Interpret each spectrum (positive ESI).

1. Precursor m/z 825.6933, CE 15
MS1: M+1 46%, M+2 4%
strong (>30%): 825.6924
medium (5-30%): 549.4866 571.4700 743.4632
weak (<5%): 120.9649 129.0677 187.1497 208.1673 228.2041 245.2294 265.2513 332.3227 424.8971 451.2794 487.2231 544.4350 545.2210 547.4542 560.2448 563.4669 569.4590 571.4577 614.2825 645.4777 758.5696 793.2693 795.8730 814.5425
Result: Best ion formula, uncertain: C51H94NaO6+. The call may need more than this one scan. Retention 11.2 min.

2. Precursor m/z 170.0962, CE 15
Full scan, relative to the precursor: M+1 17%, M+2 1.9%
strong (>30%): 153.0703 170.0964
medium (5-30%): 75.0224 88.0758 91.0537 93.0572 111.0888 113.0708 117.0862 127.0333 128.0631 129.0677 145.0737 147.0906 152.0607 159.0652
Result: Ion formula C12H12N+; adduct and structure open. Retention 11.2 min.

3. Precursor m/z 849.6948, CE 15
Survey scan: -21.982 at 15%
strong (>30%): 849.6931 [precursor]
medium (5-30%): 547.4697 549.4862 550.4968 569.4599 [C37H61O4+] 575.5026 577.5145 597.4834
weak (<5%): 371.2119 375.3616 479.1927 548.4761 570.4573 571.4732 573.4822 [C35H66NaO4+] 574.4969 576.4973 578.5113 578.5262 598.4736 598.4894 616.0354 621.4810 [C39H66NaO4+] 623.4887 623.5046 797.1968 815.9467 846.7486
Result: Best ion formula, uncertain: C53H94NaO6+. Retention 11.2 min.

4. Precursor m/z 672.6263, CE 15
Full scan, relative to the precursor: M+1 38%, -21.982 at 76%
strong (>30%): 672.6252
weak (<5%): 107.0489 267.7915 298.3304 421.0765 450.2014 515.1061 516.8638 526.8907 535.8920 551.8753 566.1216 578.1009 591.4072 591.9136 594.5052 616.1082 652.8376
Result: Ion formula C42H83NNaO3+; adduct and structure open. This ion alone may not settle the call. Retention 11.4 min.

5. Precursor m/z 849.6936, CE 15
strong (>30%): 849.6940 [precursor]
medium (5-30%): 547.4702 549.4858 550.4800 550.4932 551.4996 569.4555 570.4528 571.4711 573.4836 575.4928 575.5059 576.5028 577.5015 [C40H65O2+] 595.4651 [C37H64NaO4+] 597.4901 598.4785 603.5306
weak (<5%): 93.0699 [C7H9+] 95.0834 107.0856 [C8H11+] 120.9658 177.1669 319.7626 595.9373 597.4746 610.3652 729.1917
Result: Best ion formula, uncertain: C53H94NaO6+. Retention 11.5 min.

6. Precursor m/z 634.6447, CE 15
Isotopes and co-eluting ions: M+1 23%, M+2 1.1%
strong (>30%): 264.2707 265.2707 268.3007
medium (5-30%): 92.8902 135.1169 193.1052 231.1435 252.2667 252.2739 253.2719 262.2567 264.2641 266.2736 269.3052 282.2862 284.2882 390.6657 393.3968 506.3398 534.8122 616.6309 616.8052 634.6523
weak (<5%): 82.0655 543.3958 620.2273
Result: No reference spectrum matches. No confident formula. Precursor loses H2O to 616.6309. Retention 11.7 min.

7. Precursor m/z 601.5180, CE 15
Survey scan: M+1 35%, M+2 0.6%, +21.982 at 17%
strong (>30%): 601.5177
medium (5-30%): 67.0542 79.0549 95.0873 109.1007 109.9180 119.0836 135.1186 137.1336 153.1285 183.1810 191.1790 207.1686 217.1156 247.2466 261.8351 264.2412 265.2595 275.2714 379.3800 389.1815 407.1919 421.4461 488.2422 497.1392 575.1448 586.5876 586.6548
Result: Best ion formula, uncertain: C39H69O4+. Retention 11.7 min.

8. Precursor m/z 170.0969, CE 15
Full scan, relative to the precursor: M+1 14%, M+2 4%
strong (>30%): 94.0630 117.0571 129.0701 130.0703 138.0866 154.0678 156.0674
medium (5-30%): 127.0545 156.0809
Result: Best ion formula, uncertain: C12H12N+. Retention 11.8 min.

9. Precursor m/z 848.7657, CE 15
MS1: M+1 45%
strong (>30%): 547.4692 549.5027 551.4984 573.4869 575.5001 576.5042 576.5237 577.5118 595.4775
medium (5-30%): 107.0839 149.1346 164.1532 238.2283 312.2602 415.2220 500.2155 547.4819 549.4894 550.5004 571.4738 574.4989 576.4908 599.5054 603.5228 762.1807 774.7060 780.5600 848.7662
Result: Best ion formula, uncertain: C53H100NO6+. The selected precursor is its M+2 isotope peak. Retention 11.8 min.

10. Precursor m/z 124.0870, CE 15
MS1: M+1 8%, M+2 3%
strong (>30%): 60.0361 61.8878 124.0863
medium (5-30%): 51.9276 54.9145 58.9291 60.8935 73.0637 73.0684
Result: Best ion formula, uncertain: C6H10N3+. A better scan would help confirm this. Some main peaks are unassigned, so the spectrum may be mixed. Retention 11.8 min.

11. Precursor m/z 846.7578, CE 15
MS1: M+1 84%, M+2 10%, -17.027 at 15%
strong (>30%): 548.4769 549.4829 [C35H65O4+] 550.4809 [C34H64NO4+] 550.4934 573.4857 [C37H65O4+] 575.4936 575.5043 [C37H67O4+] 576.5047
medium (5-30%): 95.0836 237.2215 [C16H29O+] 245.2211 501.2671 548.4627 [C34H62NO4+] 549.5023 551.4951 562.2327 574.5240 [C37H68NO3+] 601.5164 [C39H69O4+] 608.8526 625.7017 633.5712 635.5350 648.6841 724.1039 761.4736 773.7266 828.0270 835.7368
Result: Ion formula C53H100NO6+; adduct and structure open. Class: Glycerolipids. Retention 11.9 min.

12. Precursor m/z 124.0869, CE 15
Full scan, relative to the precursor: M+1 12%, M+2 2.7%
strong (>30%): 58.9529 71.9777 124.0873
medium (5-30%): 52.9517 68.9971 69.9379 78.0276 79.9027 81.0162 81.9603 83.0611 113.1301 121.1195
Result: Best ion formula, uncertain: C6H10N3+. A better scan would help confirm this. Some main peaks are unassigned, so the spectrum may be mixed. Retention 12.0 min.

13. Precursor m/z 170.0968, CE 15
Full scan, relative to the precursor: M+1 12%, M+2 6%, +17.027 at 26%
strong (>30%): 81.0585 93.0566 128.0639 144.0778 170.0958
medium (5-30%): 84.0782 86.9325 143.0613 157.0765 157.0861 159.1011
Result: Best ion formula, uncertain: C12H12N+. A better scan would help confirm this. Some main peaks are unassigned, so the spectrum may be mixed. Retention 12.1 min.

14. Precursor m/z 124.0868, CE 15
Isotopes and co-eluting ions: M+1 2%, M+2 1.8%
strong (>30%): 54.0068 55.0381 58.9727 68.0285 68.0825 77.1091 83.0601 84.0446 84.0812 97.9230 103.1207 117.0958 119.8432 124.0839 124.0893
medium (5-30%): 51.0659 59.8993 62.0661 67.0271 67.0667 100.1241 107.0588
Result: Best ion formula, uncertain: C6H10N3+. A better scan would help confirm this. Some main peaks are unassigned, so the spectrum may be mixed. Retention 12.1 min.

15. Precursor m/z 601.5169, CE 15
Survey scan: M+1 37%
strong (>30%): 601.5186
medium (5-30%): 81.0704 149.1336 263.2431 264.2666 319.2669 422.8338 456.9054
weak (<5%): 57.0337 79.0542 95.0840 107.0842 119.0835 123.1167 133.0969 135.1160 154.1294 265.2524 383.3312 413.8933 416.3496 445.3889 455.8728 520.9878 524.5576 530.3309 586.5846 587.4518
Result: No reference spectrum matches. No confident formula. Retention 12.3 min.

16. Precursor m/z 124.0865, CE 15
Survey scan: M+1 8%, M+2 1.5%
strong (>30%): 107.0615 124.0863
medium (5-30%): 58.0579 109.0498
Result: Ion formula C6H10N3+; adduct and structure open. Retention 12.4 min.

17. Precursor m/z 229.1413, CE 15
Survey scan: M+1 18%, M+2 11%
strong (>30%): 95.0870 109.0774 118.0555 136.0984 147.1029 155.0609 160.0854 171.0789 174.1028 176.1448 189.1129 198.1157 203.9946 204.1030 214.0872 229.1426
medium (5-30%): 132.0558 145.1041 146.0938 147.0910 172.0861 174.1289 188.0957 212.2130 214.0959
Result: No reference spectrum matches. No confident formula. Retention 12.7 min.

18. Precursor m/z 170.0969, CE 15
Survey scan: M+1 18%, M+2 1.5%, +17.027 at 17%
strong (>30%): 130.0669 154.0640 [C11H8N+ loss of CH4] 170.0975 [precursor]
medium (5-30%): 68.0797 72.9451 91.0536 [C7H7+ loss of C5H5N] 91.9925 93.0585 115.0539 [C9H7+ loss of C3H5N] 116.0583 128.0617 129.0701 [C10H9+ loss of C2H3N] 131.0870 [C10H11+ loss of C2HN] 151.0528 152.0554 152.0634 153.0640 159.1046
Result: Ion formula C12H12N+; adduct and structure open. Retention 12.8 min.

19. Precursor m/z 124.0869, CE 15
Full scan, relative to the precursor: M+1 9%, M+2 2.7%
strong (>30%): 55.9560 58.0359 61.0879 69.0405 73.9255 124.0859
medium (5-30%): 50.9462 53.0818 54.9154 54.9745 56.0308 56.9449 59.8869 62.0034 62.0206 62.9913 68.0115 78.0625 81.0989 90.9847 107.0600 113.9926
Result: Best ion formula, uncertain: C6H10N3+. A better scan would help confirm this. Some main peaks are unassigned, so the spectrum may be mixed. Retention 12.9 min.

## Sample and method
MS platform: Waters SYNAPT G2-S
